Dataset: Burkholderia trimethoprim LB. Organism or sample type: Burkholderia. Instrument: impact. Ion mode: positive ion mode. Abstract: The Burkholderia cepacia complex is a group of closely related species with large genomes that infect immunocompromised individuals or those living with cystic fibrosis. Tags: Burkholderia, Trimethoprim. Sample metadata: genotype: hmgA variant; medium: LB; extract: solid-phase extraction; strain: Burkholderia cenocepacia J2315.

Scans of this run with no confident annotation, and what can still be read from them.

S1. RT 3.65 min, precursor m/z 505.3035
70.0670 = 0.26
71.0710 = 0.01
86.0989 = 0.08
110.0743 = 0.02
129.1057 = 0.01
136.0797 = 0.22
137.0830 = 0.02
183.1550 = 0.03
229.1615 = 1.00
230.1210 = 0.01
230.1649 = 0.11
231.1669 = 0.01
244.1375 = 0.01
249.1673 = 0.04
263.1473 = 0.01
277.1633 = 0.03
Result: Ion formula C26H41N4O6+; adduct and structure open. This scan alone may not settle the call. Much of the strong signal is not assigned to this ion.

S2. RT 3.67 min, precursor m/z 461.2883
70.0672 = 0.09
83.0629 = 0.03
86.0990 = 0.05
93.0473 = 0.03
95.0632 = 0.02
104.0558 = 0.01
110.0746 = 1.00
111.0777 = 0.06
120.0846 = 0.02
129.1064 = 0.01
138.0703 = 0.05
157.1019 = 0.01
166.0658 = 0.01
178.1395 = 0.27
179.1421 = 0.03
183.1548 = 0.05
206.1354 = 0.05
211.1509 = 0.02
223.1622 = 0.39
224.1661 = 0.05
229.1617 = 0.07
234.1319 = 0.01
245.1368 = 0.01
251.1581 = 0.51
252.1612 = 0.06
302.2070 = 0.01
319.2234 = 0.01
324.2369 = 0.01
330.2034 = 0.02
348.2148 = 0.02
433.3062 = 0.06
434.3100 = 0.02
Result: Best ion formula, uncertain: C23H37N6O4+. This ion alone may not settle the call.

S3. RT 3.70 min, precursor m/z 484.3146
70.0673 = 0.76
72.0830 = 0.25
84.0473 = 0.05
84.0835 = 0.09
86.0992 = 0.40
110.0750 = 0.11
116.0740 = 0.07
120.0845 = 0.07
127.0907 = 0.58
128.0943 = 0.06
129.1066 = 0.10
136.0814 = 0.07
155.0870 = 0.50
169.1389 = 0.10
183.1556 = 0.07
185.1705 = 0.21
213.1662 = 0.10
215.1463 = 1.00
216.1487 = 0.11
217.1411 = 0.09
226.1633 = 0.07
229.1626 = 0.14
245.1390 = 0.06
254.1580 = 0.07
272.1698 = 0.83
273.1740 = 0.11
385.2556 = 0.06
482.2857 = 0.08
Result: Ion formula C23H42N5O6+; adduct and structure open. This scan alone may not settle the call. Much of the strong signal is not assigned to this ion.

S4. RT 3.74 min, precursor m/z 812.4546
70.0673 = 0.11
72.0832 = 0.11
158.0981 = 0.21
171.1191 = 0.05
183.1560 = 0.36
186.0941 = 0.55
187.0963 = 0.05
197.1351 = 0.03
199.1151 = 0.11
211.1518 = 0.61
212.1544 = 0.06
215.1468 = 0.08
217.1263 = 0.80
218.1301 = 0.09
226.1276 = 0.08 C8H20NO6+
229.1634 = 0.16
244.1386 = 0.05
257.1711 = 0.06 C10H21N6O2+
267.1550 = 0.05 C10H23N2O6+
268.1395 = 0.06
268.1756 = 0.12 C11H26NO6+
285.1664 = 0.48
286.1693 = 0.07
294.1920 = 0.14
300.1673 = 0.06
312.2034 = 1.00 C14H26N5O3+
313.2065 = 0.16
318.1776 = 0.50
319.1805 = 0.08
382.2235 = 0.06
491.3050 = 0.05 C17H43N6O10+
497.2907 = 0.03
510.3122 = 0.04
528.3221 = 0.32
529.3255 = 0.11
596.3631 = 0.09
Result: Best ion formula, uncertain: C36H62N9O12+. This scan alone may not settle the call.

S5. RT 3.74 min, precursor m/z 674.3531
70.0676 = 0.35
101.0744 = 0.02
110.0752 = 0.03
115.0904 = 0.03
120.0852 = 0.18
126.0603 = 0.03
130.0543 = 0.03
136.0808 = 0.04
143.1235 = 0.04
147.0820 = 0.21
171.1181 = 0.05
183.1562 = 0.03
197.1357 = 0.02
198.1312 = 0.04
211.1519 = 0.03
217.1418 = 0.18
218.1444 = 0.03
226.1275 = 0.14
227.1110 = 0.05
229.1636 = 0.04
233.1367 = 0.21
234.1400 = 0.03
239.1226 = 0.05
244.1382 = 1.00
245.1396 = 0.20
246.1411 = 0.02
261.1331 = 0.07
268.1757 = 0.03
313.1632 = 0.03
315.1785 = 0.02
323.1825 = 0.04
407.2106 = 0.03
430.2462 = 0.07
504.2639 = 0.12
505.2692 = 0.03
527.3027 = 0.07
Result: Ion formula C32H48N7O9+; adduct and structure open. This scan alone may not settle the call.

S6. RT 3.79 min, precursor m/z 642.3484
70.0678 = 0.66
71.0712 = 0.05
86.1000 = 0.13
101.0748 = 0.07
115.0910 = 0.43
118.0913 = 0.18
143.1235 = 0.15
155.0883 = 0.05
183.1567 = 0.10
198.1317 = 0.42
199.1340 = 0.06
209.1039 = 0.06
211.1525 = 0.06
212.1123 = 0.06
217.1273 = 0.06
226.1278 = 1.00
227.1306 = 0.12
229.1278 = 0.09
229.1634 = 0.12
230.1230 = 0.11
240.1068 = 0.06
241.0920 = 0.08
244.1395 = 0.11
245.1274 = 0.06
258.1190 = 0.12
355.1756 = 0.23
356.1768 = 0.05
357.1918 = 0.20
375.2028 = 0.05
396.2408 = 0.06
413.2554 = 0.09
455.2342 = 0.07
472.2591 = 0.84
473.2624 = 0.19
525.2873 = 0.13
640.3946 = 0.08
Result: Ion formula C28H48N7O10+; adduct and structure open. This scan alone may not settle the call.

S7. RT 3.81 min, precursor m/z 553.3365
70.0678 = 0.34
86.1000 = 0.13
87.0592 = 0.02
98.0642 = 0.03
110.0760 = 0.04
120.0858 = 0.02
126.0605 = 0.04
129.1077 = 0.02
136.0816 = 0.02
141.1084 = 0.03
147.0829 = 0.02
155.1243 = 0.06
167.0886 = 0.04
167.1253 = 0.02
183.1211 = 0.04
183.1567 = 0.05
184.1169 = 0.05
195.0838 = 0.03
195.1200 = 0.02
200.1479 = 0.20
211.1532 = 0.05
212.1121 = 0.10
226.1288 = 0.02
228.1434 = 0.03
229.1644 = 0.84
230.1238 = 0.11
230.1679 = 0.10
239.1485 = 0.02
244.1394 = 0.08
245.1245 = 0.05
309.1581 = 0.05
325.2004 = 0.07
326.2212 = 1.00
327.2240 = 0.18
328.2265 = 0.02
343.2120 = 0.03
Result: Ion formula C26H45N6O7+; adduct and structure open. This scan alone may not settle the call.

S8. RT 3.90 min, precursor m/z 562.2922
70.0683 = 0.17
74.0634 = 0.01
104.0576 = 0.13
130.0925 = 0.06
141.0727 = 0.03
157.1048 = 0.03
175.1160 = 0.08 C9H19OS+
183.1583 = 0.01
185.1009 = 0.13
203.1124 = 0.06
229.1656 = 1.00 C10H21N4O2+
230.1689 = 0.12
244.1405 = 0.03
316.1482 = 0.05
334.1596 = 0.03
360.2125 = 0.11 C16H30N3O6+
361.2156 = 0.02
475.2461 = 0.01
Result: Likely formula C24H43N5O8S ([M+H]+, ion C24H44N5O8S+). This scan alone may not settle the call.
